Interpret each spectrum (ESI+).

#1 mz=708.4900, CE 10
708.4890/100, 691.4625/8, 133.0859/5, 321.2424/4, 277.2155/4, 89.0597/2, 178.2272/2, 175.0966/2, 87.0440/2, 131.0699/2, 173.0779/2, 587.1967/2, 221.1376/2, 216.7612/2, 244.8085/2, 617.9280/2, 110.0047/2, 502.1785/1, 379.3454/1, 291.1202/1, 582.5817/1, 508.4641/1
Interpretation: Ion formula probably C36H70NO12+. This scan alone may not settle the call. Confidence 0.80.
Peak formulas, by exact mass: 87.0440: C4H7O2+ | 89.0597: C4H9O2+ | 131.0699: C6H11O3+ | 133.0859: C6H13O3+ | 175.0966: C8H15O4+ | 321.2424: C20H33O3+ | 691.4625: C36H67O12+ | 708.4890: C36H70NO12+ precursor

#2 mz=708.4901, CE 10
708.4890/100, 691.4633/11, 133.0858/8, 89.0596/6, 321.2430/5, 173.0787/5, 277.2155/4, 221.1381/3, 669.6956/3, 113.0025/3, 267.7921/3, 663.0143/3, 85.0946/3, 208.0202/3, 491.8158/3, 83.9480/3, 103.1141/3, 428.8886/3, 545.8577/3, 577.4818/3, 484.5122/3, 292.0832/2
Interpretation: Ion formula probably C36H70NO12+.

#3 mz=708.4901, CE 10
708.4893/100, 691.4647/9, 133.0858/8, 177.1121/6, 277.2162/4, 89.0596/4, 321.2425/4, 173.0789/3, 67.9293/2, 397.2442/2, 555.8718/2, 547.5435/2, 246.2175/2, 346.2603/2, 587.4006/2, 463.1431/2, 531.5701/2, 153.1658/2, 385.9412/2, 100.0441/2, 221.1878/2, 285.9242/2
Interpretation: Ion formula probably C36H70NO12+. Confidence 0.81.
Peak formulas, by exact mass: 89.0596: C4H9O2+ | 133.0858: C6H13O3+ | 177.1121: C8H17O4+ | 277.2162: C18H29O2+ | 321.2425: C20H33O3+ | 346.2603: C18H36NO5+ | 397.2442: C18H37O9+ | 587.4006: C28H59O12+ | 691.4647: C36H67O12+ | 708.4893: C36H70NO12+ precursor

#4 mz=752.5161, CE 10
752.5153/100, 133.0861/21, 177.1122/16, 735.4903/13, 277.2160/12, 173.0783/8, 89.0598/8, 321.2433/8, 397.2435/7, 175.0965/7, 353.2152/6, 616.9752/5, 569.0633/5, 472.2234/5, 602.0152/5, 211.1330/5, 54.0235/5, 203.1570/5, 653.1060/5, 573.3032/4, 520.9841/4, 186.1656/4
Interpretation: Ion formula probably C38H74NO13+. Confidence 0.81.
Peak formulas, by exact mass: 89.0598: C4H9O2+ | 133.0861: C6H13O3+ | 175.0965: C8H15O4+ | 177.1122: C8H17O4+ | 211.1330: C12H19O3+ | 277.2160: C18H29O2+ | 321.2433: C20H33O3+ | 353.2152: C26H27N+• | 397.2435: C18H37O9+ | 735.4903: C38H71O13+ | 752.5153: C38H74NO13+ precursor

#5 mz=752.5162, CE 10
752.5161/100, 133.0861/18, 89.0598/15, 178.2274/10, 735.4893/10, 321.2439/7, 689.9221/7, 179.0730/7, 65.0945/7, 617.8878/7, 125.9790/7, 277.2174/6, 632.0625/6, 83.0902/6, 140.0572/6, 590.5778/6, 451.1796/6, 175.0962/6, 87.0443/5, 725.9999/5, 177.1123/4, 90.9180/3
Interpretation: Ion formula probably C38H74NO13+. Confidence 0.68.
Peak formulas, by exact mass: 87.0443: C4H7O2+ | 89.0598: C4H9O2+ | 133.0861: C6H13O3+ | 175.0962: C8H15O4+ | 177.1123: C8H17O4+ | 179.0730: C13H9N+• | 277.2174: C18H29O2+ | 321.2439: C20H33O3+ | 735.4893: C38H71O13+ | 752.5161: C38H74NO13+ precursor

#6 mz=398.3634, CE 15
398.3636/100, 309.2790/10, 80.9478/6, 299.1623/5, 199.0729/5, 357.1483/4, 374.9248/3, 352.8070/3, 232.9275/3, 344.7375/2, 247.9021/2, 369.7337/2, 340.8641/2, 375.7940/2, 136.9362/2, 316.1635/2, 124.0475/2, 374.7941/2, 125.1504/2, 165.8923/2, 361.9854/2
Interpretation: Ion formula probably C24H48NO3+.

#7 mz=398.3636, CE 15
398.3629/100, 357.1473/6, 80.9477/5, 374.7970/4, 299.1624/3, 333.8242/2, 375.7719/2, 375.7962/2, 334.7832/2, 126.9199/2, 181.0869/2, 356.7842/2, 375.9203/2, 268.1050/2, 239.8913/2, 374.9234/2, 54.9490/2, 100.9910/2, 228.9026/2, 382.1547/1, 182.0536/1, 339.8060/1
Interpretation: Ion formula probably C24H48NO3+. This scan alone may not settle the call.

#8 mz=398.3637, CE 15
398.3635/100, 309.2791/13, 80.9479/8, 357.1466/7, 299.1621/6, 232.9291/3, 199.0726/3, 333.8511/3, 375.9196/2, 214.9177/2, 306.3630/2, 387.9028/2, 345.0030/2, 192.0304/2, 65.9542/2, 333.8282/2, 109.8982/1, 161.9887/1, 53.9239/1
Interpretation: Ion formula probably C24H48NO3+. This scan alone may not settle the call.

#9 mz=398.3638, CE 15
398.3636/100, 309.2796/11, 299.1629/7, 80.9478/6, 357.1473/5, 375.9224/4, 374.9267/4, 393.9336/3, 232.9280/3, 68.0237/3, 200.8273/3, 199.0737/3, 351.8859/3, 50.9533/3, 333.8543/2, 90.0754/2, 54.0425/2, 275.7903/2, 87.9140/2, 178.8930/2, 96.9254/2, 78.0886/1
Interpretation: Ion formula probably C24H48NO3+. This scan alone may not settle the call.

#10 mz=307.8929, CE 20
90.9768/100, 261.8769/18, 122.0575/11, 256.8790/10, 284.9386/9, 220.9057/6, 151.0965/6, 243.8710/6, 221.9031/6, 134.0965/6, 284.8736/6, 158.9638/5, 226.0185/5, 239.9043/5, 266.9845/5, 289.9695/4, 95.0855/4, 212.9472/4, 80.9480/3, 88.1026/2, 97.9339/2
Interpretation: Reads as inorganic or metal-containing ion. Confidence 0.80.

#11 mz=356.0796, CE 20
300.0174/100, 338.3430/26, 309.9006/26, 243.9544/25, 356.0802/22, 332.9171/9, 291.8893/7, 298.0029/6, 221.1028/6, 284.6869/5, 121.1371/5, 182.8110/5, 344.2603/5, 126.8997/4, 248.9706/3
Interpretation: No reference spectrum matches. Tentative formulas, best first: C15H18NO7S+ (41% of fragment height). Precursor loses C4H8 to 300.0174.

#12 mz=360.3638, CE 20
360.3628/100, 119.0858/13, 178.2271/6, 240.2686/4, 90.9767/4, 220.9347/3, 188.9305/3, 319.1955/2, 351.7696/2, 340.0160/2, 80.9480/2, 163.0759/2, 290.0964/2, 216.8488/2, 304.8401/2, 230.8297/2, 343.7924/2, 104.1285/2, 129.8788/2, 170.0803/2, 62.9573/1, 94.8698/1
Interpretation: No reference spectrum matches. No formula scored well. Low-mass fragments fit 119.0858 C9H11+.

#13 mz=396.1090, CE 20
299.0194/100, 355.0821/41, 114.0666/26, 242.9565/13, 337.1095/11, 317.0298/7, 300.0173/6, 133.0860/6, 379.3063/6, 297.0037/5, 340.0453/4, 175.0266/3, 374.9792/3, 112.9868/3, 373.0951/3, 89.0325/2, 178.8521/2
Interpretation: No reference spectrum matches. No formula scored well. Low-mass fragments fit 133.0860 C6H13O3+, 114.0666 C4H8N3O+.

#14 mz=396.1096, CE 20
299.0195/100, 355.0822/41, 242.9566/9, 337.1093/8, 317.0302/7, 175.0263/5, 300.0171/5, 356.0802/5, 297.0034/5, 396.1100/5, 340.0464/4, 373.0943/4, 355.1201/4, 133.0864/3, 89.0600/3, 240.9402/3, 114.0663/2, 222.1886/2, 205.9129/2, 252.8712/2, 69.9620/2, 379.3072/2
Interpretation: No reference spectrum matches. Tentative formulas, best first: C16H23NNaO7S+ (60% of fragment height).

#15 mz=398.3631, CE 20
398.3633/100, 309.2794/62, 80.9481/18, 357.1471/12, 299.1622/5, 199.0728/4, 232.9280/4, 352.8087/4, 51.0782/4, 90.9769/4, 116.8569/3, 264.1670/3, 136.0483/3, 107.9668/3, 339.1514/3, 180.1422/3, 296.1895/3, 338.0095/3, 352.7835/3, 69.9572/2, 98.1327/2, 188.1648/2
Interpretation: Ion formula probably C24H48NO3+. This scan alone may not settle the call. Confidence 0.79.
Peak formulas, by exact mass: 309.2794: C20H37O2+ | 398.3633: C24H48NO3+ precursor

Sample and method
Organism listed for the study: Homo sapiens
Dataset: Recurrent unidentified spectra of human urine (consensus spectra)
